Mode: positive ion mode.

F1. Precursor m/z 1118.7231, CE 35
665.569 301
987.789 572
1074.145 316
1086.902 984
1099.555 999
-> Best ion formula, uncertain: C60H96N9O11+. This ion alone may not settle the call. Much of the strong signal is not assigned to this ion. RT 898 s.

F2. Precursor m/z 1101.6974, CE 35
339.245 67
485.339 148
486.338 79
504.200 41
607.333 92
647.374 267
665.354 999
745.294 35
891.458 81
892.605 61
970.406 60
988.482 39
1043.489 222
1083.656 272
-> [M+H]+ of C60H92N8O11; a weak lead is Aureobasidin A, CCC(C)C1NC(=O)C2CCCN2C(=O)C(Cc2ccccc2)N(C)C(=O)C(Cc2ccccc2)NC(=O)C(C(C)C)N(C)C(=O)C(C(C)CC)OC(=O)C(C(C)(C)O)N(C)C(=O)C(CC(C)C)NC(=O)C(C(C)C)N(C)C1=O or something close to it. This scan alone may not settle the call. Estimated probability 0.52. RT 869 s.
Possible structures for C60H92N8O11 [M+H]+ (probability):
- Aureobasidin A, CCC(C)C1NC(=O)C2CCCN2C(=O)C(Cc2ccccc2)N(C)C(=O)C(Cc2ccccc2)NC(=O)C(C(C)C)N(C)C(=O)C(C(C)CC)OC(=O)C(C(C)(C)O)N(C)C(=O)C(CC(C)C)NC(=O)C(C(C)C)N(C)C1=O (52%)
- CCC(C)C1OC(=O)C(C(C)(C)O)N(C)C(=O)C(CC(C)C)NC(=O)C(C(C)C)N(C)C(=O)C(CC(C)C)NC(=O)C2CCCN2C(=O)C(Cc2ccccc2)N(C)C(=O)C(Cc2ccccc2)NC(=O)C(C(C)C)N(C)C1=O (3%)
- other (45%)
Fragment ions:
- 891.458 = C45H63N8O11+

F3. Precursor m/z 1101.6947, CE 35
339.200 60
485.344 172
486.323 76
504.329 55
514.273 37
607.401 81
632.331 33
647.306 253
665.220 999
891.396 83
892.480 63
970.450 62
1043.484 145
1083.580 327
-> Best ion formula, uncertain: C60H93N8O11+. Estimated probability 0.66. RT 867 s.
Possible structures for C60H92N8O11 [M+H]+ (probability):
- Aureobasidin A, CCC(C)C1NC(=O)C2CCCN2C(=O)C(Cc2ccccc2)N(C)C(=O)C(Cc2ccccc2)NC(=O)C(C(C)C)N(C)C(=O)C(C(C)CC)OC(=O)C(C(C)(C)O)N(C)C(=O)C(CC(C)C)NC(=O)C(C(C)C)N(C)C1=O (30%)
- other (70%)
Fragment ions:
- 665.220 = C31H33N6O11+
- 892.480 = C46H66N7O11+

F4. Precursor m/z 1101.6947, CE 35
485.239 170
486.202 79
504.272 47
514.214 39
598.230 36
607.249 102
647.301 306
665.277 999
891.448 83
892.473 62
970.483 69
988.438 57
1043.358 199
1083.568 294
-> [M+H]+ of C60H92N8O11; a weak lead is Aureobasidin A, CCC(C)C1NC(=O)C2CCCN2C(=O)C(Cc2ccccc2)N(C)C(=O)C(Cc2ccccc2)NC(=O)C(C(C)C)N(C)C(=O)C(C(C)CC)OC(=O)C(C(C)(C)O)N(C)C(=O)C(CC(C)C)NC(=O)C(C(C)C)N(C)C1=O or something close to it. This scan alone may not settle the call. Estimated probability 0.52. RT 898 s.
Possible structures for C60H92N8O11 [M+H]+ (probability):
- Aureobasidin A, CCC(C)C1NC(=O)C2CCCN2C(=O)C(Cc2ccccc2)N(C)C(=O)C(Cc2ccccc2)NC(=O)C(C(C)C)N(C)C(=O)C(C(C)CC)OC(=O)C(C(C)(C)O)N(C)C(=O)C(CC(C)C)NC(=O)C(C(C)C)N(C)C1=O (52%)
- CCC(C)C1OC(=O)C(C(C)(C)O)N(C)C(=O)C(CC(C)C)NC(=O)C(C(C)C)N(C)C(=O)C(CC(C)C)NC(=O)C2CCCN2C(=O)C(Cc2ccccc2)N(C)C(=O)C(Cc2ccccc2)NC(=O)C(C(C)C)N(C)C1=O (4%)
- other (44%)
Fragment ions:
- 892.473 = C46H66N7O11+

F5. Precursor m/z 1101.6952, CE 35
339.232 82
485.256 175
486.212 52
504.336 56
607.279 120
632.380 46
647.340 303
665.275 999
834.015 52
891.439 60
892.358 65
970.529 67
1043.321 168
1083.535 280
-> [M+H]+ of C60H92N8O11; a weak lead is Aureobasidin A, CCC(C)C1NC(=O)C2CCCN2C(=O)C(Cc2ccccc2)N(C)C(=O)C(Cc2ccccc2)NC(=O)C(C(C)C)N(C)C(=O)C(C(C)CC)OC(=O)C(C(C)(C)O)N(C)C(=O)C(CC(C)C)NC(=O)C(C(C)C)N(C)C1=O or something close to it. This scan alone may not settle the call. Estimated probability 0.52. RT 873 s.
Possible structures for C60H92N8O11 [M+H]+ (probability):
- Aureobasidin A, CCC(C)C1NC(=O)C2CCCN2C(=O)C(Cc2ccccc2)N(C)C(=O)C(Cc2ccccc2)NC(=O)C(C(C)C)N(C)C(=O)C(C(C)CC)OC(=O)C(C(C)(C)O)N(C)C(=O)C(CC(C)C)NC(=O)C(C(C)C)N(C)C1=O (52%)
- CCC(C)C1OC(=O)C(C(C)(C)O)N(C)C(=O)C(CC(C)C)NC(=O)C(C(C)C)N(C)C(=O)C(CC(C)C)NC(=O)C2CCCN2C(=O)C(Cc2ccccc2)N(C)C(=O)C(Cc2ccccc2)NC(=O)C(C(C)C)N(C)C1=O (7%)
- CCC(C)C1NC(=O)C2CCCN2C(=O)C(Cc2ccccc2)N(C)C(=O)C(Cc2ccccc2)NC(=O)C(C(C)C)N(C)C(=O)C(C(C)CC)OC(=O)C(C(O)CC)N(C)C(=O)C(CC(C)C)NC(=O)C(C(C)C)N(C)C1=O (6%)
- CCC(C)C1NC(=O)C2CCCN2C(=O)C(Cc2ccccc2)N(C)C(=O)C(Cc2ccccc2)NC(=O)C(C(C)C)N(C)C(=O)C(C(C)CC)OC(=O)C(C(C)CO)N(C)C(=O)C(CC(C)C)NC(=O)C(C(C)C)N(C)C1=O (3%)
- other (32%)
Fragment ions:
- 665.275 = C35H41N2O11+

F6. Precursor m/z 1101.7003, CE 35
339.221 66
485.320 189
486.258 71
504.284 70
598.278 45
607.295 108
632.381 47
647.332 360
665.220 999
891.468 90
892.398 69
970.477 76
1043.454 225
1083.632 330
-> [M+H]+ of C60H92N8O11; a weak lead is Aureobasidin A, CCC(C)C1NC(=O)C2CCCN2C(=O)C(Cc2ccccc2)N(C)C(=O)C(Cc2ccccc2)NC(=O)C(C(C)C)N(C)C(=O)C(C(C)CC)OC(=O)C(C(C)(C)O)N(C)C(=O)C(CC(C)C)NC(=O)C(C(C)C)N(C)C1=O or something close to it. Estimated probability 0.56. RT 892 s.
Possible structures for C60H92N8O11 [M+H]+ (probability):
- Aureobasidin A, CCC(C)C1NC(=O)C2CCCN2C(=O)C(Cc2ccccc2)N(C)C(=O)C(Cc2ccccc2)NC(=O)C(C(C)C)N(C)C(=O)C(C(C)CC)OC(=O)C(C(C)(C)O)N(C)C(=O)C(CC(C)C)NC(=O)C(C(C)C)N(C)C1=O (56%)
- other (44%)
Fragment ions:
- 665.220 = C31H33N6O11+
- 891.468 = C45H63N8O11+

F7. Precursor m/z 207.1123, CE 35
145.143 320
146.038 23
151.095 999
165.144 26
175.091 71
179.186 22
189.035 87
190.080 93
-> Best ion formula, uncertain: C11H15N2O2+. This ion alone may not settle the call. Much of the strong signal is not assigned to this ion. RT 879 s.

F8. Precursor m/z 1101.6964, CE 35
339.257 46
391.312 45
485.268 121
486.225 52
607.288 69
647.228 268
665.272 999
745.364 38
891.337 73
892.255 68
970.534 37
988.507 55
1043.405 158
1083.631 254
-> [M+H]+ of C60H92N8O11; a weak lead is Aureobasidin A, CCC(C)C1NC(=O)C2CCCN2C(=O)C(Cc2ccccc2)N(C)C(=O)C(Cc2ccccc2)NC(=O)C(C(C)C)N(C)C(=O)C(C(C)CC)OC(=O)C(C(C)(C)O)N(C)C(=O)C(CC(C)C)NC(=O)C(C(C)C)N(C)C1=O or something close to it. This scan alone may not settle the call. Estimated probability 0.52. RT 859 s.
Possible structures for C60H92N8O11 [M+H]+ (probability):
- Aureobasidin A, CCC(C)C1NC(=O)C2CCCN2C(=O)C(Cc2ccccc2)N(C)C(=O)C(Cc2ccccc2)NC(=O)C(C(C)C)N(C)C(=O)C(C(C)CC)OC(=O)C(C(C)(C)O)N(C)C(=O)C(CC(C)C)NC(=O)C(C(C)C)N(C)C1=O (52%)
- CCC(C)C1OC(=O)C(C(C)(C)O)N(C)C(=O)C(CC(C)C)NC(=O)C(C(C)C)N(C)C(=O)C(CC(C)C)NC(=O)C2CCCN2C(=O)C(Cc2ccccc2)N(C)C(=O)C(Cc2ccccc2)NC(=O)C(C(C)C)N(C)C1=O (3%)
- other (45%)

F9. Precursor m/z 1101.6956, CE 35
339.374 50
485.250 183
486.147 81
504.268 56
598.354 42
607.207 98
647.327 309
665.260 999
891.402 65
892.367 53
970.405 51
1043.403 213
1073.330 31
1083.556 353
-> [M+H]+ of C60H92N8O11; a weak lead is Aureobasidin A, CCC(C)C1NC(=O)C2CCCN2C(=O)C(Cc2ccccc2)N(C)C(=O)C(Cc2ccccc2)NC(=O)C(C(C)C)N(C)C(=O)C(C(C)CC)OC(=O)C(C(C)(C)O)N(C)C(=O)C(CC(C)C)NC(=O)C(C(C)C)N(C)C1=O or something close to it. Estimated probability 0.56. RT 856 s.
Possible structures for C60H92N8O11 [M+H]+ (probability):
- Aureobasidin A, CCC(C)C1NC(=O)C2CCCN2C(=O)C(Cc2ccccc2)N(C)C(=O)C(Cc2ccccc2)NC(=O)C(C(C)C)N(C)C(=O)C(C(C)CC)OC(=O)C(C(C)(C)O)N(C)C(=O)C(CC(C)C)NC(=O)C(C(C)C)N(C)C1=O (56%)
- other (44%)
Fragment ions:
- 339.374 = C22H47N2+
- 665.260 = C32H37N6O10+

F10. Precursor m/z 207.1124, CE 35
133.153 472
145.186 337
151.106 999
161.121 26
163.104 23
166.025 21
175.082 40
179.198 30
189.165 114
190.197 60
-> Best ion formula, uncertain: C11H15N2O2+. This ion alone may not settle the call. Much of the strong signal is not assigned to this ion. RT 883 s.

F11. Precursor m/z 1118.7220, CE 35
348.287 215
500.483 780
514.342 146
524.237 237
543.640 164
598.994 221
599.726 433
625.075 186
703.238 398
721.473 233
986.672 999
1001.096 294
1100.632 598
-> Best ion formula, uncertain: C60H96N9O11+. This scan alone may not settle the call. Much of the strong signal is not assigned to this ion. RT 859 s.

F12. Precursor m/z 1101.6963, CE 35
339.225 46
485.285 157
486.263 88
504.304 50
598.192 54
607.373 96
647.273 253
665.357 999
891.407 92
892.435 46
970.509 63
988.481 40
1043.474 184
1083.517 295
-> [M+H]+ of C60H92N8O11; a weak lead is Aureobasidin A, CCC(C)C1NC(=O)C2CCCN2C(=O)C(Cc2ccccc2)N(C)C(=O)C(Cc2ccccc2)NC(=O)C(C(C)C)N(C)C(=O)C(C(C)CC)OC(=O)C(C(C)(C)O)N(C)C(=O)C(CC(C)C)NC(=O)C(C(C)C)N(C)C1=O or something close to it. Estimated probability 0.56. RT 865 s.
Possible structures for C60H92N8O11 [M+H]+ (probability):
- Aureobasidin A, CCC(C)C1NC(=O)C2CCCN2C(=O)C(Cc2ccccc2)N(C)C(=O)C(Cc2ccccc2)NC(=O)C(C(C)C)N(C)C(=O)C(C(C)CC)OC(=O)C(C(C)(C)O)N(C)C(=O)C(CC(C)C)NC(=O)C(C(C)C)N(C)C1=O (56%)
- other (44%)

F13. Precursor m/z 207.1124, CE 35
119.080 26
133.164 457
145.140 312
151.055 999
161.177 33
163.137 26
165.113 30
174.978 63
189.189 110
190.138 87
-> Best ion formula, uncertain: C11H15N2O2+. This ion alone may not settle the call. Much of the strong signal is not assigned to this ion. RT 876 s.

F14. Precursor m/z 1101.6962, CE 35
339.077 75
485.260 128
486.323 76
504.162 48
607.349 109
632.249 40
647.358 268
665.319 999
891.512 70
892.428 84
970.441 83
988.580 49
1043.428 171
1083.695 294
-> [M+H]+ of C60H92N8O11; a weak lead is Aureobasidin A, CCC(C)C1NC(=O)C2CCCN2C(=O)C(Cc2ccccc2)N(C)C(=O)C(Cc2ccccc2)NC(=O)C(C(C)C)N(C)C(=O)C(C(C)CC)OC(=O)C(C(C)(C)O)N(C)C(=O)C(CC(C)C)NC(=O)C(C(C)C)N(C)C1=O or something close to it. This scan alone may not settle the call. Estimated probability 0.52. RT 863 s.
Possible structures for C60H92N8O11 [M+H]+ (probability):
- Aureobasidin A, CCC(C)C1NC(=O)C2CCCN2C(=O)C(Cc2ccccc2)N(C)C(=O)C(Cc2ccccc2)NC(=O)C(C(C)C)N(C)C(=O)C(C(C)CC)OC(=O)C(C(C)(C)O)N(C)C(=O)C(CC(C)C)NC(=O)C(C(C)C)N(C)C1=O (52%)
- CCC(C)C1OC(=O)C(C(C)(C)O)N(C)C(=O)C(CC(C)C)NC(=O)C(C(C)C)N(C)C(=O)C(CC(C)C)NC(=O)C2CCCN2C(=O)C(Cc2ccccc2)N(C)C(=O)C(Cc2ccccc2)NC(=O)C(C(C)C)N(C)C1=O (7%)
- CCC(C)C1NC(=O)C2CCCN2C(=O)C(Cc2ccccc2)N(C)C(=O)C(Cc2ccccc2)NC(=O)C(C(C)C)N(C)C(=O)C(C(C)CC)OC(=O)C(C(O)CC)N(C)C(=O)C(CC(C)C)NC(=O)C(C(C)C)N(C)C1=O (6%)
- CCC(C)C1NC(=O)C2CCCN2C(=O)C(Cc2ccccc2)N(C)C(=O)C(Cc2ccccc2)NC(=O)C(C(C)C)N(C)C(=O)C(C(C)CC)OC(=O)C(C(C)CO)N(C)C(=O)C(CC(C)C)NC(=O)C(C(C)C)N(C)C1=O (3%)
- other (32%)
Fragment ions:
- 891.512 = C49H71N4O11+
- 988.580 = C53H78N7O11+
- 1083.695 = C60H91N8O10+ loss of H2O

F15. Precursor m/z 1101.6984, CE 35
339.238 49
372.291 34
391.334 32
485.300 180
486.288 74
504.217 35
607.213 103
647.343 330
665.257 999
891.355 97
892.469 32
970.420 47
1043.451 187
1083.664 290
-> Best ion formula, uncertain: C60H93N8O11+. Estimated probability 0.66. RT 875 s.
Possible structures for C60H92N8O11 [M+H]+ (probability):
- Aureobasidin A, CCC(C)C1NC(=O)C2CCCN2C(=O)C(Cc2ccccc2)N(C)C(=O)C(Cc2ccccc2)NC(=O)C(C(C)C)N(C)C(=O)C(C(C)CC)OC(=O)C(C(C)(C)O)N(C)C(=O)C(CC(C)C)NC(=O)C(C(C)C)N(C)C1=O (24%)
- other (76%)
Fragment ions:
- 665.257 = C32H37N6O10+

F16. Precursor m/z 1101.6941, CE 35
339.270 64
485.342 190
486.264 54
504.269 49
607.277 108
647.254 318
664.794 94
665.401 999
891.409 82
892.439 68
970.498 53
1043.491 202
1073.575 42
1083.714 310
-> [M+H]+ of C60H92N8O11; a weak lead is Aureobasidin A, CCC(C)C1NC(=O)C2CCCN2C(=O)C(Cc2ccccc2)N(C)C(=O)C(Cc2ccccc2)NC(=O)C(C(C)C)N(C)C(=O)C(C(C)CC)OC(=O)C(C(C)(C)O)N(C)C(=O)C(CC(C)C)NC(=O)C(C(C)C)N(C)C1=O or something close to it. Likely class: Peptidomimetics. Estimated probability 0.56. RT 854 s.
Possible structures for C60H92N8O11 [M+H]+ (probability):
- Aureobasidin A, CCC(C)C1NC(=O)C2CCCN2C(=O)C(Cc2ccccc2)N(C)C(=O)C(Cc2ccccc2)NC(=O)C(C(C)C)N(C)C(=O)C(C(C)CC)OC(=O)C(C(C)(C)O)N(C)C(=O)C(CC(C)C)NC(=O)C(C(C)C)N(C)C1=O (56%)
- CCC(C)C1OC(=O)C(C(C)(C)O)N(C)C(=O)C(CC(C)C)NC(=O)C(C(C)C)N(C)C(=O)C(CC(C)C)NC(=O)C2CCCN2C(=O)C(Cc2ccccc2)N(C)C(=O)C(Cc2ccccc2)NC(=O)C(C(C)C)N(C)C1=O (11%)
- CCC(C)C1NC(=O)C2CCCN2C(=O)C(Cc2ccccc2)N(C)C(=O)C(Cc2ccccc2)NC(=O)C(C(C)C)N(C)C(=O)C(C(C)CC)OC(=O)C(C(O)CC)N(C)C(=O)C(CC(C)C)NC(=O)C(C(C)C)N(C)C1=O (6%)
- CCC(C)C1N=C(O)C2CCCN2C(=O)C(C(O)c2ccccc2)N(C)C(=O)C(Cc2ccccc2)N=C(O)C(C(C)C)N(C)C(=O)C(C(C)CC)OC(=O)C(C(C)C)N(C)C(=O)C(CC(C)C)N=C(O)C(C(C)C)N(C)C1=O (4%)
- CCC(C)C1NC(=O)C2CCCN2C(=O)C(Cc2ccccc2)N(C)C(=O)C(Cc2ccccc2)NC(=O)C(C(C)C)N(C)C(=O)C(C(C)CC)OC(=O)C(C(C)CO)N(C)C(=O)C(CC(C)C)NC(=O)C(C(C)C)N(C)C1=O (3%)
- other (20%)

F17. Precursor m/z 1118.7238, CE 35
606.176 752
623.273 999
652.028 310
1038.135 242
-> Best ion formula, uncertain: C60H96N9O11+. This ion alone may not settle the call. Much of the strong signal is not assigned to this ion. RT 890 s.

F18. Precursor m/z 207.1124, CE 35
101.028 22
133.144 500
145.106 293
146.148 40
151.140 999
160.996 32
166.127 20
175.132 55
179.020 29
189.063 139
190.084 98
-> Best ion formula, uncertain: C11H15N2O2+. This ion alone may not settle the call. Much of the strong signal is not assigned to this ion. RT 878 s.

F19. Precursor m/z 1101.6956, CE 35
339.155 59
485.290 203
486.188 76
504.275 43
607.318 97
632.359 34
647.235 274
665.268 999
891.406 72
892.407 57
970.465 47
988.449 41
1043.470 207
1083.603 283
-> [M+H]+ of C60H92N8O11; a weak lead is Aureobasidin A, CCC(C)C1NC(=O)C2CCCN2C(=O)C(Cc2ccccc2)N(C)C(=O)C(Cc2ccccc2)NC(=O)C(C(C)C)N(C)C(=O)C(C(C)CC)OC(=O)C(C(C)(C)O)N(C)C(=O)C(CC(C)C)NC(=O)C(C(C)C)N(C)C1=O or something close to it. This scan alone may not settle the call. Estimated probability 0.52. RT 897 s.
Possible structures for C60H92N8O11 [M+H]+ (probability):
- Aureobasidin A, CCC(C)C1NC(=O)C2CCCN2C(=O)C(Cc2ccccc2)N(C)C(=O)C(Cc2ccccc2)NC(=O)C(C(C)C)N(C)C(=O)C(C(C)CC)OC(=O)C(C(C)(C)O)N(C)C(=O)C(CC(C)C)NC(=O)C(C(C)C)N(C)C1=O (52%)
- CCC(C)C1OC(=O)C(C(C)(C)O)N(C)C(=O)C(CC(C)C)NC(=O)C(C(C)C)N(C)C(=O)C(CC(C)C)NC(=O)C2CCCN2C(=O)C(Cc2ccccc2)N(C)C(=O)C(Cc2ccccc2)NC(=O)C(C(C)C)N(C)C1=O (4%)
- other (44%)
Fragment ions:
- 647.235 = C33H35N4O10+

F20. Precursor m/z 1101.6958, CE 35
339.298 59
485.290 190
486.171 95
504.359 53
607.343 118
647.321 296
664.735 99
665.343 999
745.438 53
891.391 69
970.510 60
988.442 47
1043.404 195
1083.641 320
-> [M+H]+ of C60H92N8O11; a weak lead is Aureobasidin A, CCC(C)C1NC(=O)C2CCCN2C(=O)C(Cc2ccccc2)N(C)C(=O)C(Cc2ccccc2)NC(=O)C(C(C)C)N(C)C(=O)C(C(C)CC)OC(=O)C(C(C)(C)O)N(C)C(=O)C(CC(C)C)NC(=O)C(C(C)C)N(C)C1=O or something close to it. Estimated probability 0.56. RT 900 s.
Possible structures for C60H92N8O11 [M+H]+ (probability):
- Aureobasidin A, CCC(C)C1NC(=O)C2CCCN2C(=O)C(Cc2ccccc2)N(C)C(=O)C(Cc2ccccc2)NC(=O)C(C(C)C)N(C)C(=O)C(C(C)CC)OC(=O)C(C(C)(C)O)N(C)C(=O)C(CC(C)C)NC(=O)C(C(C)C)N(C)C1=O (56%)
- other (44%)

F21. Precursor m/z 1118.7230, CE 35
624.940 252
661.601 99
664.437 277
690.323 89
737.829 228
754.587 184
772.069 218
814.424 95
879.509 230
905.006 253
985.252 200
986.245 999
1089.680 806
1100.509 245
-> Best ion formula, uncertain: C60H96N9O11+. This scan alone may not settle the call. Much of the strong signal is not assigned to this ion. RT 856 s.

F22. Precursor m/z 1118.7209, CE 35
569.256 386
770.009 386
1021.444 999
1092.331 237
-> Best ion formula, uncertain: C60H96N9O11+. This ion alone may not settle the call. Much of the strong signal is not assigned to this ion. RT 888 s.

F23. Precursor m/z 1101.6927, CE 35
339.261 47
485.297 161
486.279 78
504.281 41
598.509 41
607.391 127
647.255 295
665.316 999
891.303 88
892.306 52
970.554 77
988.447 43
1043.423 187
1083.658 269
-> [M+H]+ of C60H92N8O11; a weak lead is Aureobasidin A, CCC(C)C1NC(=O)C2CCCN2C(=O)C(Cc2ccccc2)N(C)C(=O)C(Cc2ccccc2)NC(=O)C(C(C)C)N(C)C(=O)C(C(C)CC)OC(=O)C(C(C)(C)O)N(C)C(=O)C(CC(C)C)NC(=O)C(C(C)C)N(C)C1=O or something close to it. This scan alone may not settle the call. Estimated probability 0.52. RT 886 s.
Possible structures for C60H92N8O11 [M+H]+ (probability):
- Aureobasidin A, CCC(C)C1NC(=O)C2CCCN2C(=O)C(Cc2ccccc2)N(C)C(=O)C(Cc2ccccc2)NC(=O)C(C(C)C)N(C)C(=O)C(C(C)CC)OC(=O)C(C(C)(C)O)N(C)C(=O)C(CC(C)C)NC(=O)C(C(C)C)N(C)C1=O (52%)
- CCC(C)C1OC(=O)C(C(C)(C)O)N(C)C(=O)C(CC(C)C)NC(=O)C(C(C)C)N(C)C(=O)C(CC(C)C)NC(=O)C2CCCN2C(=O)C(Cc2ccccc2)N(C)C(=O)C(Cc2ccccc2)NC(=O)C(C(C)C)N(C)C1=O (4%)
- other (44%)
Fragment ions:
- 970.554 = C54H76N5O11+

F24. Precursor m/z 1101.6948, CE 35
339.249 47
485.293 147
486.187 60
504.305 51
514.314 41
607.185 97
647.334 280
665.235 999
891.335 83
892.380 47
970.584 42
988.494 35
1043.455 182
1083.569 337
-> [M+H]+ of C60H92N8O11; a weak lead is Aureobasidin A, CCC(C)C1NC(=O)C2CCCN2C(=O)C(Cc2ccccc2)N(C)C(=O)C(Cc2ccccc2)NC(=O)C(C(C)C)N(C)C(=O)C(C(C)CC)OC(=O)C(C(C)(C)O)N(C)C(=O)C(CC(C)C)NC(=O)C(C(C)C)N(C)C1=O or something close to it. Estimated probability 0.56. RT 882 s.
Fragment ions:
- 607.185 = C27H27N8O9+
- 665.235 = C30H33N8O10+

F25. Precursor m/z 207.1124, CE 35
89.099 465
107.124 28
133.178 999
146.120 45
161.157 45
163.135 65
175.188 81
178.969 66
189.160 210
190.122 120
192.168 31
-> Best ion formula, uncertain: C11H15N2O2+. This ion alone may not settle the call. Much of the strong signal is not assigned to this ion. RT 881 s.

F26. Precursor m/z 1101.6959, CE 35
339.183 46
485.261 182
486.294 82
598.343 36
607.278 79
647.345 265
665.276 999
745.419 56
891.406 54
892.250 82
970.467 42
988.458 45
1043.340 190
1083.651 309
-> [M+H]+ of C60H92N8O11; a weak lead is Aureobasidin A, CCC(C)C1NC(=O)C2CCCN2C(=O)C(Cc2ccccc2)N(C)C(=O)C(Cc2ccccc2)NC(=O)C(C(C)C)N(C)C(=O)C(C(C)CC)OC(=O)C(C(C)(C)O)N(C)C(=O)C(CC(C)C)NC(=O)C(C(C)C)N(C)C1=O or something close to it. Likely class: Peptidomimetics. This scan alone may not settle the call. Estimated probability 0.52. RT 861 s.
Possible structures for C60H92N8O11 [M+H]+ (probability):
- Aureobasidin A, CCC(C)C1NC(=O)C2CCCN2C(=O)C(Cc2ccccc2)N(C)C(=O)C(Cc2ccccc2)NC(=O)C(C(C)C)N(C)C(=O)C(C(C)CC)OC(=O)C(C(C)(C)O)N(C)C(=O)C(CC(C)C)NC(=O)C(C(C)C)N(C)C1=O (52%)
- CCC(C)C1OC(=O)C(C(C)(C)O)N(C)C(=O)C(CC(C)C)NC(=O)C(C(C)C)N(C)C(=O)C(CC(C)C)NC(=O)C2CCCN2C(=O)C(Cc2ccccc2)N(C)C(=O)C(Cc2ccccc2)NC(=O)C(C(C)C)N(C)C1=O (9%)
- CCC(C)C1NC(=O)C2CCCN2C(=O)C(Cc2ccccc2)N(C)C(=O)C(Cc2ccccc2)NC(=O)C(C(C)C)N(C)C(=O)C(C(C)CC)OC(=O)C(C(O)CC)N(C)C(=O)C(CC(C)C)NC(=O)C(C(C)C)N(C)C1=O (5%)
- CCC(C)C1N=C(O)C2CCCN2C(=O)C(C(O)c2ccccc2)N(C)C(=O)C(Cc2ccccc2)N=C(O)C(C(C)C)N(C)C(=O)C(C(C)CC)OC(=O)C(C(C)C)N(C)C(=O)C(CC(C)C)N=C(O)C(C(C)C)N(C)C1=O (3%)
- other (31%)

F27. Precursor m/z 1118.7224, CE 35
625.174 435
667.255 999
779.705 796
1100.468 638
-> Likely Aureobasidin A, CCC(C)C1NC(=O)C2CCCN2C(=O)C(Cc2ccccc2)N(C)C(=O)C(Cc2ccccc2)NC(=O)C(C(C)C)N(C)C(=O)C(C(C)CC)OC(=O)C(C(C)(C)O)N(C)C(=O)C(CC(C)C)NC(=O)C(C(C)C)N(C)C1=O or a close isomer (C60H92N8O11, [M+NH4]+). This scan alone may not settle the call. Estimated probability 0.74. RT 861 s.
Possible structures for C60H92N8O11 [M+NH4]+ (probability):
- Aureobasidin A, CCC(C)C1NC(=O)C2CCCN2C(=O)C(Cc2ccccc2)N(C)C(=O)C(Cc2ccccc2)NC(=O)C(C(C)C)N(C)C(=O)C(C(C)CC)OC(=O)C(C(C)(C)O)N(C)C(=O)C(CC(C)C)NC(=O)C(C(C)C)N(C)C1=O (74%)
- other (26%)
Fragment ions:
- 667.255 = C33H39N4O11+

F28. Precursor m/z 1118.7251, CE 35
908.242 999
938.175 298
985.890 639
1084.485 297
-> Best ion formula, uncertain: C60H96N9O11+. This scan alone may not settle the call. Much of the strong signal is not assigned to this ion. RT 863 s.

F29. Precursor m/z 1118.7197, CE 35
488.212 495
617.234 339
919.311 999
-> Best ion formula, uncertain: C60H96N9O11+. This scan alone may not settle the call. RT 867 s.

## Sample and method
Source given for the study: Brassica oleracea var. capitata
Mass spectrometer: LTQ-FT (Thermo Fisher Scientific)
This injection: tissue: leaf; organism: Brassica oleracea var. capitata; cultivar: Satsuki Jouou
Data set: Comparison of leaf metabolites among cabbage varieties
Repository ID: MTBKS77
